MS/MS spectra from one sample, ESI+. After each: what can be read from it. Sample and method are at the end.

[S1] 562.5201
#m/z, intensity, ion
79.0545, 10, C6H7+
81.0700, 18, C6H9+
95.0857, 14, C7H11+
96.0807, 9, C6H10N+
109.1011, 15, C8H13+
243.2107, 14, C18H27+
260.2374, 100, C18H30N+
278.2480, 12, C18H32NO+
284.2952, 26, C18H38NO+
544.5114, 14, C36H66NO2+
Annotation: A weak lead: Cer 36:3;O2, C36H67NO3, [M+H]+. Elutes at 11.3 min.

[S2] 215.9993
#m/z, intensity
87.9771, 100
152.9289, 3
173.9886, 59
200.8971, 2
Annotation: Reads as inorganic or metal-containing ion. Elutes at 12.8 min.

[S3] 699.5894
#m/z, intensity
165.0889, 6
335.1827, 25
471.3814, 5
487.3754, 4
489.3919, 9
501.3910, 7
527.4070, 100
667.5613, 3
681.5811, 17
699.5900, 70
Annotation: Candidate ion formulas, none certain: C43H80NaO5+ (score 0.18, explains 83%). Elutes at 12.8 min.

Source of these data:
Sample origin: Tunicata
Instrument: Q Exactive
Preparation in this study: Frozen tunicate tissue extracted with dichloromethane-methanol (2:1); reverse phase C18 LC, ESI positive, Q Exactive.
Material: tunicate tissue
Method: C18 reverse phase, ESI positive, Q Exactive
Extract: dichloromethane-methanol (2:1)
Strain: Didemnum sp 006 RSA SPN Brightorangecrust
Study: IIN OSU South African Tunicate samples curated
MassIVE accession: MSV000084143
